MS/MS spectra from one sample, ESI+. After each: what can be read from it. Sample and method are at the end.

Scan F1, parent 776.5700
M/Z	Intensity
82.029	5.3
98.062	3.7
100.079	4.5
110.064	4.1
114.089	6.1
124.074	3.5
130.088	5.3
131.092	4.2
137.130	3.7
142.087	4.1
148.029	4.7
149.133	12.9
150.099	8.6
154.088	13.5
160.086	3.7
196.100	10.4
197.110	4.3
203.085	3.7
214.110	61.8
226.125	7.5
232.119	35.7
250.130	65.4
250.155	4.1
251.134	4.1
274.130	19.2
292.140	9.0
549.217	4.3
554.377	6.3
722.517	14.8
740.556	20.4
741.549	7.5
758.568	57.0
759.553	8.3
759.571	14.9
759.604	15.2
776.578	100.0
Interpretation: Fragments with one fitting formula: 154.088 C8H12NO2+, 149.133 C11H17+, 142.087 C7H12NO2+, 82.029 C4H4NO+. Observed at 220 s.

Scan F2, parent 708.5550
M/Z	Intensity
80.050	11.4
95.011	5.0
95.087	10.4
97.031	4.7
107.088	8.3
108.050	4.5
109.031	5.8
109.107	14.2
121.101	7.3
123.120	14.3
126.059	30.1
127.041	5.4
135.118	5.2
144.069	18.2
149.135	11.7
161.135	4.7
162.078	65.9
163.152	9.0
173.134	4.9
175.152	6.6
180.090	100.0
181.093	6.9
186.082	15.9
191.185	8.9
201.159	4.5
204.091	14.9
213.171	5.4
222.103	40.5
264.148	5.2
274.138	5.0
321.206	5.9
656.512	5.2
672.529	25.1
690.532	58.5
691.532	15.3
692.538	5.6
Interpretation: Fragments with one fitting formula: 135.118 C10H15+, 95.087 C7H11+, 80.050 C5H6N+. Observed at 207 s.

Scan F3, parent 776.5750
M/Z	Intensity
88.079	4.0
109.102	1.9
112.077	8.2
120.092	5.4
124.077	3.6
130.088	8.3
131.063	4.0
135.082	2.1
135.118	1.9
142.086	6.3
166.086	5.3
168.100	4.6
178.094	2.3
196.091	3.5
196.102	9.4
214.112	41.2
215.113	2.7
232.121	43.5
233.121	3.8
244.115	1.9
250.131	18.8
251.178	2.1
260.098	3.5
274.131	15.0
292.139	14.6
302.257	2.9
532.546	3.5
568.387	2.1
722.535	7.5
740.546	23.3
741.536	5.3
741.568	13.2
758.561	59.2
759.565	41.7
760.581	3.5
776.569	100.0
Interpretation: Fragments with one fitting formula: 124.077 C7H10NO+, 112.077 C6H10NO+. Observed at 217 s.

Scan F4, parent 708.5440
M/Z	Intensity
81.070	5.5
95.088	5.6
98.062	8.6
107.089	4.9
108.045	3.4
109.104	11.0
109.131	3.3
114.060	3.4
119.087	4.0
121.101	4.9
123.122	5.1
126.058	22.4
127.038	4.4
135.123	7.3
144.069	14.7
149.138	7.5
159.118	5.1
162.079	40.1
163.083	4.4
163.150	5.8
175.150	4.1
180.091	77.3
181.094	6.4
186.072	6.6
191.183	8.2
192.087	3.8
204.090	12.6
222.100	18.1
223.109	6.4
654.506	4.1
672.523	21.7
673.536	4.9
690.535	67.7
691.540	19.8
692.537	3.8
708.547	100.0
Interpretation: Precursor loses 2 H2O to 672.523. Fragments with one fitting formula: 159.118 C12H15+, 98.062 C5H8NO+. Observed at 209 s.

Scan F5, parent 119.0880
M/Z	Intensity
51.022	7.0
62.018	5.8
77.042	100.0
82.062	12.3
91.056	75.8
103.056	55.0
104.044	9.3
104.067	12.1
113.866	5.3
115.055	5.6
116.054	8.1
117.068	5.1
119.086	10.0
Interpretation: Precursor loses C2H4 to 91.056, C3H6 to 77.042. Observed at 203 s.

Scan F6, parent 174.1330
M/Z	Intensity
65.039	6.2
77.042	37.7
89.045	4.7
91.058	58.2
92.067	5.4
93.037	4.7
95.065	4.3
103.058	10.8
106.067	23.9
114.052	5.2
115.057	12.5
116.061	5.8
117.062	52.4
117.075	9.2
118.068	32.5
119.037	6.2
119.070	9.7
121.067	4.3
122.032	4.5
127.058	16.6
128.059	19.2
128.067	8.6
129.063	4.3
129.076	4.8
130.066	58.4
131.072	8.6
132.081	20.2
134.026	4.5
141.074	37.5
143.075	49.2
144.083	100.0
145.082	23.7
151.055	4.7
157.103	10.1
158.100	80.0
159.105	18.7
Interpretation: No confident match or formula. Observed at 195 s.

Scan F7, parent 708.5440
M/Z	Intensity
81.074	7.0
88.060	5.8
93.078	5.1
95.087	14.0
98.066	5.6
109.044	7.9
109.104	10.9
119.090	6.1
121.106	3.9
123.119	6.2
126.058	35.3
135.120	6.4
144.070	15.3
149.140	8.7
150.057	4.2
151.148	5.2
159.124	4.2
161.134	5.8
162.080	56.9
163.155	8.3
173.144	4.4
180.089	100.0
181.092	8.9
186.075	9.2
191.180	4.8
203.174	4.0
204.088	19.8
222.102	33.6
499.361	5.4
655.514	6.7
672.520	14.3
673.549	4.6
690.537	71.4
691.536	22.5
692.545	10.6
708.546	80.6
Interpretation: Precursor loses 2 H2O to 672.520. Fragments with one fitting formula: 161.134 C12H17+. Observed at 210 s.

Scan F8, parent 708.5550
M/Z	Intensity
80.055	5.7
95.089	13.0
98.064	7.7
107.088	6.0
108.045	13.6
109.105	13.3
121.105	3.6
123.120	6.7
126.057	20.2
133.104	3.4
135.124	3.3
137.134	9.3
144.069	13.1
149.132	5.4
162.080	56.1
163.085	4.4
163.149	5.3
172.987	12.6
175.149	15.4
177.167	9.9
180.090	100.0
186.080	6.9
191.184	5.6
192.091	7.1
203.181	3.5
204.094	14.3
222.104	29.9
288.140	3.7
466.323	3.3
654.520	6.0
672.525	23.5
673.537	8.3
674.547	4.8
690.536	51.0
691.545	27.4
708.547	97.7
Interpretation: Fragments with one fitting formula: 163.149 C12H19+, 137.134 C10H17+, 108.045 C6H6NO+. Observed at 207 s.

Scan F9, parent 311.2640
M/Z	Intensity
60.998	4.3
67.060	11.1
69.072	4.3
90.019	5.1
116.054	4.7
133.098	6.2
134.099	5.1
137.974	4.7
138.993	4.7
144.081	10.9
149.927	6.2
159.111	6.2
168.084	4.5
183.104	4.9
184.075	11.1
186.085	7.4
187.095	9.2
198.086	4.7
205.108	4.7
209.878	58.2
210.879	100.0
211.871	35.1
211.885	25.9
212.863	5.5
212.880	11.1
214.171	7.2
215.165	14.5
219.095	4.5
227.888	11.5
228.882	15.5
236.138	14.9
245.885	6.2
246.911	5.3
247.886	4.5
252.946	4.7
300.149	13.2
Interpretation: No annotation. Observed at 221 s.

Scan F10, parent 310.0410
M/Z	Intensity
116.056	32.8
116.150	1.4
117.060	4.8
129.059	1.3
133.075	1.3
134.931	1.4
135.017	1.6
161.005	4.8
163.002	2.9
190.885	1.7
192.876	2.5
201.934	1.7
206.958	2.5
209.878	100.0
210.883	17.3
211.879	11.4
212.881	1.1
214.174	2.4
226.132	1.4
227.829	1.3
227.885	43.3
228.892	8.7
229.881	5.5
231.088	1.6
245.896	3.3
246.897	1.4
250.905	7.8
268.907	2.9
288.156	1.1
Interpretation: Reads as inorganic or metal-containing ion. Observed at 224 s.

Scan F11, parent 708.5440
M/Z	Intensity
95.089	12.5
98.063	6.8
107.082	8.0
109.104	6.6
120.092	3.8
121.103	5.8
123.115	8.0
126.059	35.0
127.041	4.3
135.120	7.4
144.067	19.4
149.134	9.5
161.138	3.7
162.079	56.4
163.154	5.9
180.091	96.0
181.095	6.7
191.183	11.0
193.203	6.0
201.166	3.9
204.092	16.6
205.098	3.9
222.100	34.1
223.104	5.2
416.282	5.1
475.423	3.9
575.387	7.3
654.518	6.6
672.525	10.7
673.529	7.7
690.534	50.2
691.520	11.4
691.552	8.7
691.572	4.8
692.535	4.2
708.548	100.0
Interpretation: Best ion formula, uncertain: C41H74NO8+. This spectrum alone may not be enough to confirm it. Much of the strong signal is not assigned to this ion. Observed at 208 s.

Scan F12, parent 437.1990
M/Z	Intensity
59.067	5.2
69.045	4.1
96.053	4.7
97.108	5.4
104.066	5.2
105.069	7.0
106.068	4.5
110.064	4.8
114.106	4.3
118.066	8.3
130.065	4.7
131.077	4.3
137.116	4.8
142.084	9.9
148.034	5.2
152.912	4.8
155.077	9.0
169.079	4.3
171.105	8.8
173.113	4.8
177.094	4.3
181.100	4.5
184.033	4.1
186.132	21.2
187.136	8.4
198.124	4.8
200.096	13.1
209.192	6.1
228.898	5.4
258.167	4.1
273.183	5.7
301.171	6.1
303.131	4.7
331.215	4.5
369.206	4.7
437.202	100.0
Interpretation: Fragments with one fitting formula: 118.066 C8H8N+, 69.045 C3H5N2+. Observed at 205 s.

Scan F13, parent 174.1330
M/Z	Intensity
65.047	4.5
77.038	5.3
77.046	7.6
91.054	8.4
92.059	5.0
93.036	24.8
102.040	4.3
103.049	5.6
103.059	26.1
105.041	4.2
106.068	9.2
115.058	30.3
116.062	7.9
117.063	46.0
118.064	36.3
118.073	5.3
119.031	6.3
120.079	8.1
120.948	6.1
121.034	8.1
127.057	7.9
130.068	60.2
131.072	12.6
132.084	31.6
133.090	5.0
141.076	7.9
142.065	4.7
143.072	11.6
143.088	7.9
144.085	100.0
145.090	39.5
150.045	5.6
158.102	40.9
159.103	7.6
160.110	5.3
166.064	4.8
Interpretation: Best ion formula, uncertain: C9H20NS+. This spectrum alone may not be enough to confirm it. Observed at 195 s.

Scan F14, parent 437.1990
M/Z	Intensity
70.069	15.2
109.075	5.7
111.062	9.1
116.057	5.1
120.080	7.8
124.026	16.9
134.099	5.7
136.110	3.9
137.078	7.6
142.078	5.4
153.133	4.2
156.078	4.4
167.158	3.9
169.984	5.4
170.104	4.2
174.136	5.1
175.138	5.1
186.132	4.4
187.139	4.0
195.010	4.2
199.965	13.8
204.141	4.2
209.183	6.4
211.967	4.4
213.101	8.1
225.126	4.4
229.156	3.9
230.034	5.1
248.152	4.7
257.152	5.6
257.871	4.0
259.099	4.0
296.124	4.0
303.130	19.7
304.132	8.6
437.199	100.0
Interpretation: Fragments with one fitting formula: 174.136 C6H16N5O+, 156.078 C6H10N3O2+. Observed at 211 s.

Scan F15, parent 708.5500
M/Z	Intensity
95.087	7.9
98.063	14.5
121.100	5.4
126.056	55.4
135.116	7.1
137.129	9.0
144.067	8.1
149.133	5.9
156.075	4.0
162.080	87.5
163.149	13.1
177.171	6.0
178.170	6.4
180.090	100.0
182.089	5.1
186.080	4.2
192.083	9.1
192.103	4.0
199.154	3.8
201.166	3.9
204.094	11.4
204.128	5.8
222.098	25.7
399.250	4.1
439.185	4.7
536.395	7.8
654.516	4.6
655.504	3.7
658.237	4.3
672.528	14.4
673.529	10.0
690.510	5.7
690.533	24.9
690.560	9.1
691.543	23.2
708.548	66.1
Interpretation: Precursor loses 2 H2O to 672.528. Fragments with one fitting formula: 163.149 C12H19+, 149.133 C11H17+, 144.067 C6H10NO3+, 126.056 C6H8NO2+, 95.087 C7H11+. Observed at 212 s.

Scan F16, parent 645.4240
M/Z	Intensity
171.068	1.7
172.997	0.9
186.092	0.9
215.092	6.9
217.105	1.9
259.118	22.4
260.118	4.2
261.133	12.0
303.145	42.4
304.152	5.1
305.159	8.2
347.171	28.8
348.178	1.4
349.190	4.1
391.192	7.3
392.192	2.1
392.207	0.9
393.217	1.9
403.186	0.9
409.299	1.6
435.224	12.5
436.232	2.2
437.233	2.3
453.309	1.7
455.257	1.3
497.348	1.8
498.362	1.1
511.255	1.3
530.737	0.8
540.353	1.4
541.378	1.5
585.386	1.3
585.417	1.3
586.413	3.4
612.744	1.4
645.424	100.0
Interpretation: Unknown. Observed at 203 s.

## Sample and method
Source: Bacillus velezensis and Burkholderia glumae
MS platform: Xevo G2 Q-Tof
Preparation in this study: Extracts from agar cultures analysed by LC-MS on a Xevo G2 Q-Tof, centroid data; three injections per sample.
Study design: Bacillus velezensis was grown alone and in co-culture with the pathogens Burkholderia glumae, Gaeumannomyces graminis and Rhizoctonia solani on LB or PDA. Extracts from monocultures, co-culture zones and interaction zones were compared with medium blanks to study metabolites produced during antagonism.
This injection: treatment: co-culture with B. glumae; setting: co-culture zone, pathogen side
Project: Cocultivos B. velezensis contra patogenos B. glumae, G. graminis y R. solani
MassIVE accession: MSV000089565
